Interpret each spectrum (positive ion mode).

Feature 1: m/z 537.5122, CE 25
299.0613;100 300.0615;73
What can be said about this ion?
Reads as siloxane background ion. Confidence 0.95.

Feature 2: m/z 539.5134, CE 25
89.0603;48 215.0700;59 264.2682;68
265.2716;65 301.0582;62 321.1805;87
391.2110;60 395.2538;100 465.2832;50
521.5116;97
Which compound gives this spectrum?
Low-mass fragments fit 89.0603 C4H9O2+. Commonly read as 89.0603 (polyethylene glycol unit), though other structures fit.

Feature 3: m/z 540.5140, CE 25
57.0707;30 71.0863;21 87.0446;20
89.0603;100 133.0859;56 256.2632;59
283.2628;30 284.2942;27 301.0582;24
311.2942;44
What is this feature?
Low-mass fragments fit 89.0603 C4H9O2+, 87.0446 C4H7O2+, 71.0863 C5H11+, 57.0707 C4H9+. Commonly read as 89.0603 (polyethylene glycol unit), though other structures fit.

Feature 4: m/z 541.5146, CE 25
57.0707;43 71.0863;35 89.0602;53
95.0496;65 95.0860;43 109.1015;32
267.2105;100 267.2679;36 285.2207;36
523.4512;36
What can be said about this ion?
Low-mass fragments fit 109.1015 C8H13+, 95.0860 C7H11+, 95.0496 C6H7O+, 89.0602 C4H9O2+, 71.0863 C5H11+, 57.0707 C4H9+. Commonly read as 89.0602 (polyethylene glycol unit), though other structures fit.

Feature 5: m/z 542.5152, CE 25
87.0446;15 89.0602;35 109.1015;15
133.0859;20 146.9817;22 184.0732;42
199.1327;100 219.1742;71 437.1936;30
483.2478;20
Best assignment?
Low-mass fragments fit 109.1015 C8H13+, 89.0602 C4H9O2+, 87.0446 C4H7O2+. Commonly read as 89.0602 (polyethylene glycol unit), though other structures fit.

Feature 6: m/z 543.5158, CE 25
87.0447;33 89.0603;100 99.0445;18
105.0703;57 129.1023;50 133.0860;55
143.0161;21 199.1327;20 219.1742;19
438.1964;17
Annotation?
Low-mass fragments fit 105.0703 C8H9+, 99.0445 C5H7O2+, 89.0603 C4H9O2+, 87.0447 C4H7O2+. Commonly read as 89.0603 (polyethylene glycol unit), though other structures fit.

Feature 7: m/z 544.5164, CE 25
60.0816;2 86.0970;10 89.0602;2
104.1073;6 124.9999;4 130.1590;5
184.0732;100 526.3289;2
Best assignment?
Low-mass fragments fit 104.1073 C5H14NO+, 86.0970 C5H12N+.

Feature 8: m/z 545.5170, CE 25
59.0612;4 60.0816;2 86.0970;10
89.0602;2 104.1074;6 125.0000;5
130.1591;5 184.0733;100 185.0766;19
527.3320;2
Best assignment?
Low-mass fragments fit 104.1074 C5H14NO+, 86.0970 C5H12N+.

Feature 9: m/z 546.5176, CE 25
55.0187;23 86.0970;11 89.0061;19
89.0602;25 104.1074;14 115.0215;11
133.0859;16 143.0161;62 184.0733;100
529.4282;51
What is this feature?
Low-mass fragments fit 104.1074 C5H14NO+, 89.0602 C4H9O2+, 86.0970 C5H12N+. Commonly read as 89.0602 (polyethylene glycol unit), though other structures fit.

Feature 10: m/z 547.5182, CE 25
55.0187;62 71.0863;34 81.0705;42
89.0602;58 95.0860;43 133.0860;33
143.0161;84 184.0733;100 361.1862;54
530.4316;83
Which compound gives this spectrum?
Low-mass fragments fit 95.0860 C7H11+, 89.0602 C4H9O2+, 81.0705 C6H9+, 71.0863 C5H11+. Commonly read as 89.0602 (polyethylene glycol unit), though other structures fit.

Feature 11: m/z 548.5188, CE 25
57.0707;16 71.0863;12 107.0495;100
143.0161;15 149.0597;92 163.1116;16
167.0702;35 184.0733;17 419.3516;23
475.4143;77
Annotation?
Low-mass fragments fit 107.0495 C7H7O+, 71.0863 C5H11+, 57.0707 C4H9+.

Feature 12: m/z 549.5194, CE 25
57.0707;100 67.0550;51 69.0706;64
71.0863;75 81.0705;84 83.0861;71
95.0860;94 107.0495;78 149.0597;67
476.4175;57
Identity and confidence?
Low-mass fragments fit 107.0495 C7H7O+, 95.0860 C7H11+, 83.0861 C6H11+, 81.0705 C6H9+, 71.0863 C5H11+, 69.0706 C5H9+, 67.0550 C5H7+, 57.0707 C4H9+.

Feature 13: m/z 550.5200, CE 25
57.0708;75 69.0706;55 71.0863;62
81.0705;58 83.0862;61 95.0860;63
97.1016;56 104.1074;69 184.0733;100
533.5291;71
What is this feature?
Low-mass fragments fit 104.1074 C5H14NO+, 97.1016 C7H13+, 95.0860 C7H11+, 83.0862 C6H11+, 81.0705 C6H9+, 71.0863 C5H11+, 69.0706 C5H9+. Commonly read as 104.1074 (choline), though other structures fit.

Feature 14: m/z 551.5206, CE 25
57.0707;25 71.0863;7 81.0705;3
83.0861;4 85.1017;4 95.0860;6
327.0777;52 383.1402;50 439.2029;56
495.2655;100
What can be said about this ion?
Low-mass fragments fit 95.0860 C7H11+, 71.0863 C5H11+, 57.0707 C4H9+.

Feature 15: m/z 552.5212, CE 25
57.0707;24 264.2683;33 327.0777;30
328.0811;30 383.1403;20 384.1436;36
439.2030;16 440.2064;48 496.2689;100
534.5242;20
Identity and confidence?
Low-mass fragments fit 57.0707 C4H9+.

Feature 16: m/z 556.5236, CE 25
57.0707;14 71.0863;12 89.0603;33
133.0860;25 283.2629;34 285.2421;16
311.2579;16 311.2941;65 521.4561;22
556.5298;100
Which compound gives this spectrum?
Low-mass fragments fit 89.0603 C4H9O2+, 71.0863 C5H11+, 57.0707 C4H9+. Commonly read as 89.0603 (polyethylene glycol unit), though other structures fit.

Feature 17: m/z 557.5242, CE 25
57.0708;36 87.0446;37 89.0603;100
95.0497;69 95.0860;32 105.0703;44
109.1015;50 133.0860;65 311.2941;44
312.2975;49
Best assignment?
Low-mass fragments fit 109.1015 C8H13+, 105.0703 C8H9+, 95.0860 C7H11+, 95.0497 C6H7O+, 89.0603 C4H9O2+, 87.0446 C4H7O2+. Commonly read as 89.0603 (polyethylene glycol unit), though other structures fit.

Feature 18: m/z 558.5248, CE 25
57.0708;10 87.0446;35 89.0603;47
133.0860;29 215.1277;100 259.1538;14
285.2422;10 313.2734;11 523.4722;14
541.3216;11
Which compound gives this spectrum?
Low-mass fragments fit 89.0603 C4H9O2+, 87.0446 C4H7O2+. Commonly read as 89.0603 (polyethylene glycol unit), though other structures fit.

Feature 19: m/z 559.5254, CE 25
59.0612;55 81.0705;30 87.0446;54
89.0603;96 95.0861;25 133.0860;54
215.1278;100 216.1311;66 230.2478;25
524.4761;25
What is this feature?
Low-mass fragments fit 95.0861 C7H11+, 89.0603 C4H9O2+, 87.0446 C4H7O2+, 81.0705 C6H9+, 59.0612 C2H7N2+. Commonly read as 89.0603 (polyethylene glycol unit), though other structures fit.

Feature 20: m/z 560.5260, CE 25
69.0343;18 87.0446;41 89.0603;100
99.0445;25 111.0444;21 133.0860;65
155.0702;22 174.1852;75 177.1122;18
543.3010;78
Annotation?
Low-mass fragments fit 111.0444 C6H7O2+, 99.0445 C5H7O2+, 89.0603 C4H9O2+, 87.0446 C4H7O2+, 69.0343 C4H5O+. Commonly read as 89.0603 (polyethylene glycol unit), though other structures fit.

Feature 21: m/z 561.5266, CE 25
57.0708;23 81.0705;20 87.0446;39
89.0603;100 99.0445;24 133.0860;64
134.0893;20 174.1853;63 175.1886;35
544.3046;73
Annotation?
Low-mass fragments fit 99.0445 C5H7O2+, 89.0603 C4H9O2+, 87.0446 C4H7O2+, 81.0705 C6H9+. Commonly read as 89.0603 (polyethylene glycol unit), though other structures fit.

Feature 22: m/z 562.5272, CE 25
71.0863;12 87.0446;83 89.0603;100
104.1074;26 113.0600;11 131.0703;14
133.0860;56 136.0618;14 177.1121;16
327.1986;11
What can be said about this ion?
Low-mass fragments fit 113.0600 C6H9O2+, 104.1074 C5H14NO+, 89.0603 C4H9O2+, 87.0446 C4H7O2+, 71.0863 C5H11+. Commonly read as 104.1074 (choline), 89.0603 (polyethylene glycol unit), though other structures fit.

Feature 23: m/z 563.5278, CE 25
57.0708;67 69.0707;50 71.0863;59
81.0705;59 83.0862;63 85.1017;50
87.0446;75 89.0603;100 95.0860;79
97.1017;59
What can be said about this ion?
Low-mass fragments fit 97.1017 C7H13+, 95.0860 C7H11+, 89.0603 C4H9O2+, 87.0446 C4H7O2+, 85.1017 C6H13+, 83.0862 C6H11+, 81.0705 C6H9+, 71.0863 C5H11+, 69.0707 C5H9+. Commonly read as 89.0603 (polyethylene glycol unit), though other structures fit.

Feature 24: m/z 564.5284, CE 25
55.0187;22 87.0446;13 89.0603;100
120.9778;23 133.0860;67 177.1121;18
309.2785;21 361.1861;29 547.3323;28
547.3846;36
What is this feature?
Low-mass fragments fit 89.0603 C4H9O2+, 87.0446 C4H7O2+. Commonly read as 89.0603 (polyethylene glycol unit), though other structures fit.

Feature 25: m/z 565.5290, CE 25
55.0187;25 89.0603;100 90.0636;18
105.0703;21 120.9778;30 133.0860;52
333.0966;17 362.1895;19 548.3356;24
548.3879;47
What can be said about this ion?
Low-mass fragments fit 105.0703 C8H9+, 89.0603 C4H9O2+. Commonly read as 89.0603 (polyethylene glycol unit), though other structures fit.

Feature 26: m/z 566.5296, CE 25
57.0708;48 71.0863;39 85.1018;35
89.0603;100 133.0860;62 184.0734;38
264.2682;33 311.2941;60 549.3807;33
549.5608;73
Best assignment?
Low-mass fragments fit 89.0603 C4H9O2+, 85.1018 C6H13+, 71.0863 C5H11+, 57.0708 C4H9+. Commonly read as 89.0603 (polyethylene glycol unit), though other structures fit.

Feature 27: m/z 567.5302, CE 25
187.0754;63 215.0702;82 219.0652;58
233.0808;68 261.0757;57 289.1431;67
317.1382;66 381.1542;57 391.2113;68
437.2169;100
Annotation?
Unassigned.

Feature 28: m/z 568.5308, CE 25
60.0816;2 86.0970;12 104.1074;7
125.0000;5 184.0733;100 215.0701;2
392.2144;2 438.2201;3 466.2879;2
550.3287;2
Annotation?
Low-mass fragments fit 104.1074 C5H14NO+, 86.0970 C5H12N+.

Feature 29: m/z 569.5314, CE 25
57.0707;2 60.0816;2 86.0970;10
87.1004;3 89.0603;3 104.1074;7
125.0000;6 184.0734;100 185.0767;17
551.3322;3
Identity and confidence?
Low-mass fragments fit 104.1074 C5H14NO+, 86.0970 C5H12N+.

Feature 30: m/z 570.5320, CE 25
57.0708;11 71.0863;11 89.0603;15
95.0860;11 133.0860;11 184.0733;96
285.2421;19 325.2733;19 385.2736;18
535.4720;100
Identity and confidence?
Low-mass fragments fit 95.0860 C7H11+, 89.0603 C4H9O2+, 71.0863 C5H11+. Commonly read as 89.0603 (polyethylene glycol unit), though other structures fit.

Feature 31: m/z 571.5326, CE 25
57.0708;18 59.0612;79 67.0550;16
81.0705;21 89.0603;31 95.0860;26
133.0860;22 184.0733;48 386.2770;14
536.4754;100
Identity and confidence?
Low-mass fragments fit 95.0860 C7H11+, 89.0603 C4H9O2+, 81.0705 C6H9+, 67.0550 C5H7+, 59.0612 C2H7N2+. Commonly read as 89.0603 (polyethylene glycol unit), though other structures fit.

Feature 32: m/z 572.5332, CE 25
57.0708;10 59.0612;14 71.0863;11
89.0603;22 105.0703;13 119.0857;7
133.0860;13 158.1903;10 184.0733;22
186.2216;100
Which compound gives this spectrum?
Low-mass fragments fit 105.0703 C8H9+, 89.0603 C4H9O2+, 71.0863 C5H11+, 59.0612 C2H7N2+. Commonly read as 89.0603 (polyethylene glycol unit), though other structures fit.

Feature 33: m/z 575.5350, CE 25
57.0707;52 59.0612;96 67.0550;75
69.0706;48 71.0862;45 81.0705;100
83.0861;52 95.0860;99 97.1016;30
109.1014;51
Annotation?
Low-mass fragments fit 97.1016 C7H13+, 95.0860 C7H11+, 83.0861 C6H11+, 81.0705 C6H9+, 71.0862 C5H11+, 69.0706 C5H9+, 67.0550 C5H7+, 59.0612 C2H7N2+, 57.0707 C4H9+.

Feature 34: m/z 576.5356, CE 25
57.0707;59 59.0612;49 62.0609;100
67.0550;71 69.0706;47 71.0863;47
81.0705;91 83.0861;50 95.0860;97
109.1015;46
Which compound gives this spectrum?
Tentative composition C37H70NO3+. This scan alone may not settle the call. Confidence 0.86.
Peaks: 109.1015 C8H13+ | 95.0860 C7H11+ | 83.0861 C6H11+ | 81.0705 C6H9+ | 71.0863 C5H11+ | 69.0706 C5H9+ | 67.0550 C5H7+ | 57.0707 C4H9+

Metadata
Organism: Mus musculus
Acquired on: Thermo Q Exactive Plus Orbitrap
Sample: material: liver; time: 12 weeks; treatment: 500 nm polystyrene microplastic; dose: 100 mg/kg body weight weekly; sample source: Liver; condition: 500 nm
Data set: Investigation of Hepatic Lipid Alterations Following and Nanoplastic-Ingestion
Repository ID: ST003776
